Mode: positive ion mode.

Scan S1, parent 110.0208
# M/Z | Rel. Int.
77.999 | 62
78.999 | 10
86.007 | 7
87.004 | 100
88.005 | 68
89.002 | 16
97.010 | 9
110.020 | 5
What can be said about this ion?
Probably not a sample metabolite as such: magnesium adduct ion, MgC2H4N3O+. A better scan would help confirm this. tR 5.9 min.

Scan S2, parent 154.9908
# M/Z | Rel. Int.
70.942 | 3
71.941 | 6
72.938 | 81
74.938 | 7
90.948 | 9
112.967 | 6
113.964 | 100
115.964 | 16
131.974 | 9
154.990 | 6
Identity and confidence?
Reads as inorganic or metal-containing ion. tR 5.9 min.

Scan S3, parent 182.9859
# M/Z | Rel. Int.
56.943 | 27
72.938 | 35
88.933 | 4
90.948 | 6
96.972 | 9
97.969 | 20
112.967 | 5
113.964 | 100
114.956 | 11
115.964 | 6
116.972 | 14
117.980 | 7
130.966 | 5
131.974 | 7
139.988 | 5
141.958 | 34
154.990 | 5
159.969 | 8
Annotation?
Reads as inorganic or metal-containing ion. tR 5.9 min.

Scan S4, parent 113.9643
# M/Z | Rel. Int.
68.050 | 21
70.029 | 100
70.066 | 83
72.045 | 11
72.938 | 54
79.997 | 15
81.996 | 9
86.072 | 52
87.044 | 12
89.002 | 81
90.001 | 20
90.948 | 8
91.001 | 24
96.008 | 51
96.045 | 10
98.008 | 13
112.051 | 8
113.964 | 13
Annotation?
Unknown. tR 6.0 min.

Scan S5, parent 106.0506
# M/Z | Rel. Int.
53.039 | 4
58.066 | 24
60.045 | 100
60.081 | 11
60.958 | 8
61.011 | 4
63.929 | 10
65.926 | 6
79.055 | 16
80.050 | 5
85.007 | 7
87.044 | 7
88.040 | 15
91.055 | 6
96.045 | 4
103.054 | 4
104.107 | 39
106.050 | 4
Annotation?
Tentatively SERINE, NC(CO)C(=O)O (C3H7NO3, [M+H]+). tR 6.0 min.
Assigned peaks: 60.045 C2H6NO+ (CH2O2 lost) | 88.040 C3H6NO2+ (H2O lost) | 106.050 C3H8NO3+ (precursor)
Chance of each structure for C3H7NO3 [M+H]+: SERINE, NC(CO)C(=O)O, p=0.60 | none of these, p=0.40

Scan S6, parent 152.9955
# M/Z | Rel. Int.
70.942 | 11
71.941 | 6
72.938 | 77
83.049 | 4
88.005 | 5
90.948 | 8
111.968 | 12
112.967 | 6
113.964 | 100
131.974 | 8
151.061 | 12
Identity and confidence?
Reads as inorganic or metal-containing ion. tR 6.0 min.

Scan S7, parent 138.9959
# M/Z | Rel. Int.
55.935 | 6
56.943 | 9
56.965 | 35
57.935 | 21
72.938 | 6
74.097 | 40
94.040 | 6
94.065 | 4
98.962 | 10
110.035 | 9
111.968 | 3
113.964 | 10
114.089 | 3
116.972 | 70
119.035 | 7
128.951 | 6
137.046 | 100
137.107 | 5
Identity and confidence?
Reads as inorganic or metal-containing ion. A better scan would help confirm this. tR 6.0 min.

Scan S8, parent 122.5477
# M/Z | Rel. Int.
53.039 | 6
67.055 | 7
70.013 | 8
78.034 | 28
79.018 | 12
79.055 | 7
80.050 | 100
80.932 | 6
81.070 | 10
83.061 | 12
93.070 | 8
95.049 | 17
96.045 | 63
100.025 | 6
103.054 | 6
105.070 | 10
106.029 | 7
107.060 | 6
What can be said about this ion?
Unassigned. tR 6.0 min.

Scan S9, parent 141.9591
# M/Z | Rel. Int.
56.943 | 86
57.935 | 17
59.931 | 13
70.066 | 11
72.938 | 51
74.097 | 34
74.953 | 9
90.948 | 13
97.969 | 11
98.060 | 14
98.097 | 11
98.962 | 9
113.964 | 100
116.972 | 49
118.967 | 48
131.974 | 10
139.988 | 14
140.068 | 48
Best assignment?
Reads as inorganic or metal-containing ion. tR 6.0 min.

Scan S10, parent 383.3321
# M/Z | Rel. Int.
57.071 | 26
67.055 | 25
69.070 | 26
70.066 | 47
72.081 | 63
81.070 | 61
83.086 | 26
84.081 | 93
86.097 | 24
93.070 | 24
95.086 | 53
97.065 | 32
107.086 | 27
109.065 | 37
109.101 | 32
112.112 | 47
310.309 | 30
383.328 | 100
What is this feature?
Small ions: 112.112 C7H14N+, 109.101 C8H13+, 109.065 C7H9O+, 107.086 C8H11+, 97.065 C6H9O+, 95.086 C7H11+, 93.070 C7H9+, 86.097 C5H12N+, 84.081 C5H10N+, 83.086 C6H11+, 81.070 C6H9+, 72.081 C4H10N+, 70.066 C4H8N+, 69.070 C5H9+, 67.055 C5H7+, 57.071 C4H9+. Often a marker: 86.097 (leucine or isoleucine immonium), 84.081 (lysine or pipecolate immonium), 70.066 (proline immonium); isomers are possible. tR 6.0 min.

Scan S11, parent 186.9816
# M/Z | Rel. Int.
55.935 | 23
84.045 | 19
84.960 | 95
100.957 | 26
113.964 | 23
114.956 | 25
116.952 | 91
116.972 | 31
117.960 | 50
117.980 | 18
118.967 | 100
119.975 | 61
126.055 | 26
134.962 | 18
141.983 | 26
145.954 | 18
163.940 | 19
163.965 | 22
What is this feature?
Reads as inorganic or metal-containing ion. tR 6.0 min.

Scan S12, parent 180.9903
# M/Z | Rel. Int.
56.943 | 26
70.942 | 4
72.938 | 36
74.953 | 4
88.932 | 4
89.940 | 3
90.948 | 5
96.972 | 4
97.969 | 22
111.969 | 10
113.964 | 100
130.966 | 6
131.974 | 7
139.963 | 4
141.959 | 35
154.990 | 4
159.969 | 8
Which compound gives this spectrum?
Reads as inorganic or metal-containing ion. tR 6.1 min.

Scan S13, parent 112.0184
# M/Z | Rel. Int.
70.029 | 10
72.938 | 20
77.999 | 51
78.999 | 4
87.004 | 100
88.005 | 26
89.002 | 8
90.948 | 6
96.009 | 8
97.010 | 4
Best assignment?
Not annotated. tR 6.1 min.

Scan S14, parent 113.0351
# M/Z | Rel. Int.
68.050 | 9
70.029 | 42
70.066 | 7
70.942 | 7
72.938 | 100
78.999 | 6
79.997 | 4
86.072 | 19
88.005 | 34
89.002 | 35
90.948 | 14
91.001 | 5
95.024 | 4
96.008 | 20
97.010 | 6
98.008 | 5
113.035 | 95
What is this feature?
The ion is C4H5N2O2+. Some main peaks are unassigned, so the spectrum may be mixed. tR 6.1 min.

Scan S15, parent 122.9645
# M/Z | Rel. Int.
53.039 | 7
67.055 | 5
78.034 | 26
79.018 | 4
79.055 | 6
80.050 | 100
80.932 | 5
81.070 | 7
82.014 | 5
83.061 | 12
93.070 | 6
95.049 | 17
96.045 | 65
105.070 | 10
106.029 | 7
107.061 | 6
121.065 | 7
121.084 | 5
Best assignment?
No confident match or formula. tR 6.1 min.

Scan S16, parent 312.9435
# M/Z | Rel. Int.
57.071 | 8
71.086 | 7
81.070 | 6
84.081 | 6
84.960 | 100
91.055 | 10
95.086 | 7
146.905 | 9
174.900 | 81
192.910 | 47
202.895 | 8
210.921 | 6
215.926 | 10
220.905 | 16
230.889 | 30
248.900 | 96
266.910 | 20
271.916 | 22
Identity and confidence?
Reads as inorganic or metal-containing ion. tR 6.1 min.

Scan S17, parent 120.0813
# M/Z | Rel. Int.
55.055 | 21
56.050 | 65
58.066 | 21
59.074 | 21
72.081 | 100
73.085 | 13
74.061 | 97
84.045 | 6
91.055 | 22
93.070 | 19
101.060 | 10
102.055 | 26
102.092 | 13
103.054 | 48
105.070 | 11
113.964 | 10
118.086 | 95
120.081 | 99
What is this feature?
The ion is C8H10N+. tR 6.1 min.

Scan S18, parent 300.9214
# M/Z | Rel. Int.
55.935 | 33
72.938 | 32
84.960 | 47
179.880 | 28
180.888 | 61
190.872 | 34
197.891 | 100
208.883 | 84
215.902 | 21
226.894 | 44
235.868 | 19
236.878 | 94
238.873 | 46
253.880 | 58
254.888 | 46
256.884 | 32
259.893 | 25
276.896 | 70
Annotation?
Reads as inorganic or metal-containing ion. tR 6.1 min.

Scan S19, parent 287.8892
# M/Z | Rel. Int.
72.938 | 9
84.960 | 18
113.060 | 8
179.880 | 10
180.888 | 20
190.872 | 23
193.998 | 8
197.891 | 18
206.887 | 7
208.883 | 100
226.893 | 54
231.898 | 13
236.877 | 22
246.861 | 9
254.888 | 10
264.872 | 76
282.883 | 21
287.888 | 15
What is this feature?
Reads as inorganic or metal-containing ion. tR 6.1 min.

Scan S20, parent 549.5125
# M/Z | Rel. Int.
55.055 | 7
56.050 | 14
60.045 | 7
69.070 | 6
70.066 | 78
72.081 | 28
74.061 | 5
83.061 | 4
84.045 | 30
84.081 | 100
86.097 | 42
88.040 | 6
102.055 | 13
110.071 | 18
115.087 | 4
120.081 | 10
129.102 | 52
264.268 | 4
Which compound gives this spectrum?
Formula candidates: C31H70N2O3P+ (score 0.16, explains 92%). Small ions: 120.081 C8H10N+, 110.071 C5H8N3+, 102.055 C4H8NO2+, 88.040 C3H6NO2+, 86.097 C5H12N+, 84.081 C5H10N+, 84.045 C4H6NO+, 72.081 C4H10N+, 70.066 C4H8N+, 69.070 C5H9+, 60.045 C2H6NO+, 56.050 C3H6N+, 55.055 C4H7+. Often a marker: 110.071 (histidine immonium), 86.097 (leucine or isoleucine immonium), 84.081 (lysine or pipecolate immonium); isomers are possible. tR 6.1 min.

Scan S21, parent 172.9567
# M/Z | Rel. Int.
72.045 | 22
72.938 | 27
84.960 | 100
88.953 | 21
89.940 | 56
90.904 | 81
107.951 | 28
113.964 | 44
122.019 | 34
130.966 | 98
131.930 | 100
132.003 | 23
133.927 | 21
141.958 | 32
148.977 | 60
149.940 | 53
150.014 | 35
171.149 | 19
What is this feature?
Reads as inorganic or metal-containing ion. tR 6.2 min.

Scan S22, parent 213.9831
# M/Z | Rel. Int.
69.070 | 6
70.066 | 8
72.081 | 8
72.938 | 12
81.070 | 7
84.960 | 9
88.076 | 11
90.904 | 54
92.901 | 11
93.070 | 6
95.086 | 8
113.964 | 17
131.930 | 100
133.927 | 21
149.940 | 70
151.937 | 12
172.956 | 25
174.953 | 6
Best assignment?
Reads as inorganic or metal-containing ion. tR 6.2 min.

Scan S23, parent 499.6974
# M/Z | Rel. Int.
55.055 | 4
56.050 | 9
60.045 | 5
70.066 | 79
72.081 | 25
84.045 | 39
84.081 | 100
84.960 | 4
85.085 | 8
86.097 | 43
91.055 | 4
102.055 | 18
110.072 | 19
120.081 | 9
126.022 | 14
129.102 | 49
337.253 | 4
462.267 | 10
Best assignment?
Small ions: 120.081 C8H10N+, 110.072 C5H8N3+, 102.055 C4H8NO2+, 86.097 C5H12N+, 84.081 C5H10N+, 84.045 C4H6NO+, 72.081 C4H10N+, 70.066 C4H8N+, 56.050 C3H6N+. Often a marker: 110.072 (histidine immonium), 86.097 (leucine or isoleucine immonium), 84.081 (lysine or pipecolate immonium); isomers are possible. tR 6.2 min.

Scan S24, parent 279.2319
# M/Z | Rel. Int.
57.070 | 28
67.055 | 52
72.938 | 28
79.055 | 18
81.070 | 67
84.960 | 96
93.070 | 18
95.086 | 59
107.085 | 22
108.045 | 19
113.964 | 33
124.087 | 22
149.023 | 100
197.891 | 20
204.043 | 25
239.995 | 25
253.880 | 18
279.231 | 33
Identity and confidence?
Small ions: 107.085 C8H11+, 95.086 C7H11+, 93.070 C7H9+, 81.070 C6H9+, 79.055 C6H7+, 67.055 C5H7+, 57.070 C4H9+. tR 6.2 min.

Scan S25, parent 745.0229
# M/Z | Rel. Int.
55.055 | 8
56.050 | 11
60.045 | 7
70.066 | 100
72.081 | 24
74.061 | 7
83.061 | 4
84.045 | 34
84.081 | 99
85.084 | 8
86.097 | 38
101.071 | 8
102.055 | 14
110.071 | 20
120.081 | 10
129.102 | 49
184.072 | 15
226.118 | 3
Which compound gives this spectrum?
Small ions: 120.081 C8H10N+, 110.071 C5H8N3+, 102.055 C4H8NO2+, 101.071 C4H9N2O+, 86.097 C5H12N+, 84.081 C5H10N+, 84.045 C4H6NO+, 74.061 C3H8NO+, 72.081 C4H10N+, 70.066 C4H8N+, 60.045 C2H6NO+, 56.050 C3H6N+, 55.055 C4H7+. Often a marker: 110.071 (histidine immonium), 84.081 (lysine or pipecolate immonium), 84.045 (glutamate or glutamine fragment); isomers are possible. tR 6.2 min.

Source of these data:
Organism or sample type: Mus musculus
Mass spectrometer: Q Exactive Plus
Treatment: carnitine
Time: 10 days of treatment
Health: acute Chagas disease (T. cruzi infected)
Material: large intestine tissue
Intestine segment position: A
Dataset: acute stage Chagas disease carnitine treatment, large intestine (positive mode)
